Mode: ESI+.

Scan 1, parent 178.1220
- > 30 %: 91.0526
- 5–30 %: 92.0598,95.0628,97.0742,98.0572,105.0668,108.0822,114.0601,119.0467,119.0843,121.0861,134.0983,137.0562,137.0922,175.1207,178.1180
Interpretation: Ion formula C11H16NO+; adduct and structure open. This scan alone may not settle the call. RT = 7.4 min.
Fragment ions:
- m/z 91.0526 C7H7+ loss of C4H9NO
- m/z 119.0467 C8H7O+ loss of C3H9N
- m/z 119.0843 C9H11+ loss of C2H5NO

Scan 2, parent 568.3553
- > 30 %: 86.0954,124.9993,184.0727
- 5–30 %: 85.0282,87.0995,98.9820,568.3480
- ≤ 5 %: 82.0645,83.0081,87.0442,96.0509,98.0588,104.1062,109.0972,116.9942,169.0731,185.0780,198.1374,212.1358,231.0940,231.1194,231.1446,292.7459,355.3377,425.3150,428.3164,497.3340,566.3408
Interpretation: Ion C27H55NO9P+, likely [M+H]+ of C27H54NO9P; structure open. Likely class: Glycerophospholipids. This scan alone may not settle the call. RT = 3.0 min.
Fragment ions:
- m/z 85.0282 C4H5O2+
- m/z 86.0954 C5H12N+
- m/z 98.0588 C5H8NO+
- m/z 98.9820 H4O4P+

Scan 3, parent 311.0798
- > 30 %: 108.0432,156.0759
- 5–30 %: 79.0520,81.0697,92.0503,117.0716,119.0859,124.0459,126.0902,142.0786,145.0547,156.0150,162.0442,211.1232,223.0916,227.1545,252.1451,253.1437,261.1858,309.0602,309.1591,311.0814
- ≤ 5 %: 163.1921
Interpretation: [M+H]+ of C12H14N4O4S; best candidate, uncertain: Sulfadimethoxine, COc1cc(NS(=O)(=O)c2ccc(N)cc2)nc(OC)n1. Likely class: Benzene and substituted derivatives. RT = 7.7 min.
Fragment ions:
- m/z 79.0520 C6H7+
- m/z 81.0697 C6H9+
- m/z 92.0503 C6H6N+
- m/z 108.0432 C6H6NO+
- m/z 119.0859 C9H11+
- m/z 126.0902 C7H12NO+
- m/z 156.0759 C6H10N3O2+
- m/z 311.0814 C12H15N4O4S+ precursor
Chance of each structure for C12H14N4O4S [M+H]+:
- Sulfadimethoxine, COc1cc(NS(=O)(=O)c2ccc(N)cc2)nc(OC)n1 (0.56)
- Sulfadoxine, COc1ncnc(NS(=O)(=O)c2ccc(N)cc2)c1OC (0.05)
- Nc1ccc(S(=O)(=O)Nc2ccn(CCO)c(=O)n2)cc1 (in silico) (0.03)
- something else (0.36)

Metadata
Mass spectrometer: maXis
Run type: blank
Dataset: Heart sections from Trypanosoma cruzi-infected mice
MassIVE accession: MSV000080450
